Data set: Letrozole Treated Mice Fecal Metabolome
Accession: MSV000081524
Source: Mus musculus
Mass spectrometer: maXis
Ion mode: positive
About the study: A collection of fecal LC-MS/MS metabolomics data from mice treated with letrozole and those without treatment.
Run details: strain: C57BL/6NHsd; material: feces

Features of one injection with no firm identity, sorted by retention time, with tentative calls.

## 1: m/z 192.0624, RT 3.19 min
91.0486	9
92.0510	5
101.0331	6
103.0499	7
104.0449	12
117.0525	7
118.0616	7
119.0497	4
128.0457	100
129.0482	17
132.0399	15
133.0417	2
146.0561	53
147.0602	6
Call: Neutral losses: CH2O2 to 146.0561, C2H4O2 to 132.0399, CH2O2 + H2O to 128.0457. Best ion formula, uncertain: C8H11NNaO3+. Another ion of the same compound would help confirm this. (p = 0.76)

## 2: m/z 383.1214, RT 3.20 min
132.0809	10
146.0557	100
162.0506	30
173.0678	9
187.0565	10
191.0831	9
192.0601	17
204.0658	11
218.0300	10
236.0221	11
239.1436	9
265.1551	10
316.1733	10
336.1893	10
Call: Composition C20H19N2O6+; not identified further. A better scan would help confirm this. (p = 0.91).
Possible structures for C10H9NO3 [2M+H]+ (probability): 5-hydroxyindole-3-acetic acid, O=C(O)Cc1c[nH]c2ccc(O)cc12 (0.30); (2-oxo-2,3-dihydro-1H-indol-3-yl)acetic acid, O=C(O)CC1C(O)=Nc2ccccc21 (0.10); not listed (0.60)

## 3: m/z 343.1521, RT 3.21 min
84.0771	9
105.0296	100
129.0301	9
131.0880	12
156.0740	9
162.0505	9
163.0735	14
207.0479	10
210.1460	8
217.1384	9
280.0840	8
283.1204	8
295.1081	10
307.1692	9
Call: Composition C20H23O5+; not identified further. A better scan would help confirm this. Some main peaks are unassigned, so the spectrum may be mixed.

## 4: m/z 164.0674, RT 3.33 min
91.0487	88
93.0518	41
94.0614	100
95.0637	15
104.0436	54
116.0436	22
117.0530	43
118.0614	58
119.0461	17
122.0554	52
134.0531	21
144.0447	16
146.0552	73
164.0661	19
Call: Neutral losses: H2O to 146.0552, C2H2O to 122.0554, CH3NO to 119.0461, CH2O2 to 118.0614. Low-mass fragments fit 117.0530 C5H9O3+. Formula: undetermined. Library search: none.

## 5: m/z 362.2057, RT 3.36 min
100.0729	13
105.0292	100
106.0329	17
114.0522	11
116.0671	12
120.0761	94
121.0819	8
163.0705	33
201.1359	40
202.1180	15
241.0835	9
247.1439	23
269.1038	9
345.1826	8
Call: Ion C19H28N3O4+, likely [M+H]+ of C19H27N3O4; structure open. A better scan would help confirm this. (p = 0.72)

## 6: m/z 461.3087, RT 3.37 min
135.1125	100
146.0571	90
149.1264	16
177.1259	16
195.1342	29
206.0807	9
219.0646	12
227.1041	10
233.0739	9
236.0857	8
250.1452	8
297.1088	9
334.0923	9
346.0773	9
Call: Best ion formula, uncertain: C24H45O8+. A better scan would help confirm this. Some main peaks are unassigned, so the spectrum may be mixed.

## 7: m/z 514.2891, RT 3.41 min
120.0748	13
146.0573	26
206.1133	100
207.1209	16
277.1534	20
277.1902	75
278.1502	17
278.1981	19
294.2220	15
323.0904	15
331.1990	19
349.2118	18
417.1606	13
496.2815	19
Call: Candidate ion formulas, none certain: C28H40N3O6+ 0.37. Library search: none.

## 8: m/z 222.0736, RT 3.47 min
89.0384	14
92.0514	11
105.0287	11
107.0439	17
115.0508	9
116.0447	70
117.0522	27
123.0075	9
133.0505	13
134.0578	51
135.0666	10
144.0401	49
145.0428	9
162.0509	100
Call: Neutral losses: C2H4O2 to 162.0509. Best ion formula, uncertain: C9H13NNaO4+. A better scan would help confirm this. (p = 0.65)

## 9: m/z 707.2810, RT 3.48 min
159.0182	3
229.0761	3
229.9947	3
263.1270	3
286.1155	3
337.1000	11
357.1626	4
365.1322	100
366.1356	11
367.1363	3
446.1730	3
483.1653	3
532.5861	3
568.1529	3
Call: Ion C40H44NaO10+, likely [2M+Na]+ of C20H25NO5; structure open. Another ion of the same compound would help confirm this. (p = 0.76)

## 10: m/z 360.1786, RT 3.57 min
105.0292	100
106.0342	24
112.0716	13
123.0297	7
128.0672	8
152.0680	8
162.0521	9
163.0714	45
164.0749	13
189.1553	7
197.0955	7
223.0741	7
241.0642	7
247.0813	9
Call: Best ion formula, uncertain: C20H26NO5+. A better scan would help confirm this. Some main peaks are unassigned, so the spectrum may be mixed.

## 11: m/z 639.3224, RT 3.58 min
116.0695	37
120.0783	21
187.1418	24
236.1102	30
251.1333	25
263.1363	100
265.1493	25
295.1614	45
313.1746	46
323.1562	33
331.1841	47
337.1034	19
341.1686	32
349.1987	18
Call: Fragment formulas: 331.1841 C15H27N2O6+, 295.1614 C15H23N2O4+, 263.1363 C14H19N2O3+, 116.0695 C5H10NO2+. Ion C30H47N4O11+, likely [M+H]+ of C30H46N4O11; structure open. (p = 0.76).
Possible structures for C30H46N4O11 [M+H]+ (probability): CC(C)CC(NC(=O)C(NCC(=O)C(O)C(O)C(O)CO)C(C)O)C(=O)NC(Cc1ccccc1)C(=O)N1CCCC1C(=O)O (in silico) (0.09); CCC(C)C(NC(=O)C(NCC(=O)C(O)C(O)C(O)CO)C(C)O)C(=O)NC(Cc1ccccc1)C(=O)N1CCCC1C(=O)O (in silico) (0.09); not listed (0.82)

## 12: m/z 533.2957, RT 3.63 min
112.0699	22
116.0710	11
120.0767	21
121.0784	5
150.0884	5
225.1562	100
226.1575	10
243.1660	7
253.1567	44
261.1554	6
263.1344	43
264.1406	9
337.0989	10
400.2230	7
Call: Ion C27H41N4O7+, likely [M+H]+ of C27H40N4O7; structure open. A better scan would help confirm this. (p = 0.86)

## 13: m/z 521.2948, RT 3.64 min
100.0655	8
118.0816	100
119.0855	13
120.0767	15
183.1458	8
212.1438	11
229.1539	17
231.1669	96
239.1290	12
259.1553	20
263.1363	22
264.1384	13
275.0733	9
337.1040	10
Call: Ion C26H41N4O7+, likely [M+H]+ of C26H40N4O7; structure open. A better scan would help confirm this. (p = 0.92)

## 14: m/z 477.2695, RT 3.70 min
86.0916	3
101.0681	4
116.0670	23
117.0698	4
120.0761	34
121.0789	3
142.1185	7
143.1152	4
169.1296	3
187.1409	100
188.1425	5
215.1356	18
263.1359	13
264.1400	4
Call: Best ion formula, uncertain: C24H37N4O6+. A better scan would help confirm this. (p = 0.79)

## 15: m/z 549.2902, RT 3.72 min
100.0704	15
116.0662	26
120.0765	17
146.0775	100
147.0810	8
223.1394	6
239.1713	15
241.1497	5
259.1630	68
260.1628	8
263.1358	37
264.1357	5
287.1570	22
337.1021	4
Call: Best ion formula, uncertain: C27H41N4O8+. (p = 0.63)

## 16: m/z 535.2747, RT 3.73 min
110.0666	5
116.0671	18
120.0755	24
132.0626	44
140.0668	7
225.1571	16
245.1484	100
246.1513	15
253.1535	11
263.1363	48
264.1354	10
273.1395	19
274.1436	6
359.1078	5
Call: Peaks explained: 264.1354 C18H18NO+, 263.1363 C14H19N2O3+, 253.1535 C13H21N2O3+, 245.1484 C11H21N2O4+, 225.1571 C12H21N2O2+, 120.0755 C3H10N3O2+. Ion C26H39N4O8+, likely [M+H]+ of C26H38N4O8; structure open. (p = 0.89)

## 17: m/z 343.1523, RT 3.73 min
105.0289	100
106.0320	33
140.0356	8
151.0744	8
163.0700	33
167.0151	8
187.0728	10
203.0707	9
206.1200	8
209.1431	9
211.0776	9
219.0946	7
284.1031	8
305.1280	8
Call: Main product ions: 187.0728 C12H11O2+, 151.0744 C9H11O2+. Best ion formula, uncertain: C20H23O5+. Some main peaks are unassigned, so the spectrum may be mixed.

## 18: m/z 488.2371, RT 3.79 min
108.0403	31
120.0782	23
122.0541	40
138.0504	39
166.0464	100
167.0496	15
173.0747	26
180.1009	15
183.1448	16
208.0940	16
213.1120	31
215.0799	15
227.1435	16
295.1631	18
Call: Formula: undetermined. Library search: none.

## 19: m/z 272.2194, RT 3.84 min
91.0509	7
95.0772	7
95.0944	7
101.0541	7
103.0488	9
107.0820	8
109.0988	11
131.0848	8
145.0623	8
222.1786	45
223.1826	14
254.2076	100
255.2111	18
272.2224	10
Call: Neutral losses: H2O to 254.2076. Formula: undetermined. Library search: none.

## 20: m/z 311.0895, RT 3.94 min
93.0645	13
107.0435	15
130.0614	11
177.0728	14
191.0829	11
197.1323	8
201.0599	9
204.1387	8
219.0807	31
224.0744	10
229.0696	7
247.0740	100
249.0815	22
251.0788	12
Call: Composition C18H15O5+; not identified further. A better scan would help confirm this.

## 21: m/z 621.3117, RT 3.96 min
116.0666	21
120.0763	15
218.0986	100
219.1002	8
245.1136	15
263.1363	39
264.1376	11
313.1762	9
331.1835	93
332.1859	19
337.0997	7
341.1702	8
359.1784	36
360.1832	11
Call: Ion C30H45N4O10+, likely [M+H]+ of C30H44N4O10; structure open. (p = 0.85)

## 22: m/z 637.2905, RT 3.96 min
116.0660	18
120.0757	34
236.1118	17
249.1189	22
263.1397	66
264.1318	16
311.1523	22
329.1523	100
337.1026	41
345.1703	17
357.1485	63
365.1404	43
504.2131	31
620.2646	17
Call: Candidate ion formulas, none certain: C26H45N4O14+ 0.63. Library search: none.

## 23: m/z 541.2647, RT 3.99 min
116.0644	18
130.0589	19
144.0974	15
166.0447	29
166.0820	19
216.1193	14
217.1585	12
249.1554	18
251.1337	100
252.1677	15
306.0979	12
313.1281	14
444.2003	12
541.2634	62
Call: Neutral losses: C12H20O10 to 217.1585. Formula: undetermined. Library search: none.

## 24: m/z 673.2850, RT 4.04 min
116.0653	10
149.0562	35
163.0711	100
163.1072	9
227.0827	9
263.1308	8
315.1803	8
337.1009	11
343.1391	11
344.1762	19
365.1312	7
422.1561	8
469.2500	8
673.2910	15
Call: Formula: undetermined. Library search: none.

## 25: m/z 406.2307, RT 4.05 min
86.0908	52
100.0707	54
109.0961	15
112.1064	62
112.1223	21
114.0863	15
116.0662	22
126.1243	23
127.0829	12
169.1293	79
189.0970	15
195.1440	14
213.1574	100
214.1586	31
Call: Best ion formula, uncertain: C21H32N3O5+. A better scan would help confirm this.

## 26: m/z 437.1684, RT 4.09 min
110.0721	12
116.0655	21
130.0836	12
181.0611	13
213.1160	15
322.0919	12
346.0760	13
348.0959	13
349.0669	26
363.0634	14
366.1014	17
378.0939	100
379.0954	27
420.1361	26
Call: Neutral losses: C3H9N to 378.0939. Formula: undetermined. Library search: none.

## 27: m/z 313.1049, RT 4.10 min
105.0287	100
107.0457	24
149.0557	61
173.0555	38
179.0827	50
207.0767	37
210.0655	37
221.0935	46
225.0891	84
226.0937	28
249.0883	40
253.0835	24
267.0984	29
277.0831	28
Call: Neutral losses: 2 H2O to 277.0831, CH2O2 to 267.0984, C2H4O2 to 253.0835, CH2O2 + H2O to 249.0883. Best ion formula, uncertain: C18H17O5+.

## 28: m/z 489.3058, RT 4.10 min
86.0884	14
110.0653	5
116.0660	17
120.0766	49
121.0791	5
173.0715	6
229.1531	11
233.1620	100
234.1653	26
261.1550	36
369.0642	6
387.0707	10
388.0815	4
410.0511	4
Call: Ion C26H41N4O5+, likely [M+H]+ of C26H40N4O5; structure open. (p = 0.80)

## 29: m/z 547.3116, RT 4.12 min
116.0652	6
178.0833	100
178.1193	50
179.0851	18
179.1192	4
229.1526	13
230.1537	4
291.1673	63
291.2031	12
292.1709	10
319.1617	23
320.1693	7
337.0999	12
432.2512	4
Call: Ion C28H43N4O7+, likely [M+H]+ of C28H42N4O7; structure open. A better scan would help confirm this. (p = 0.86)
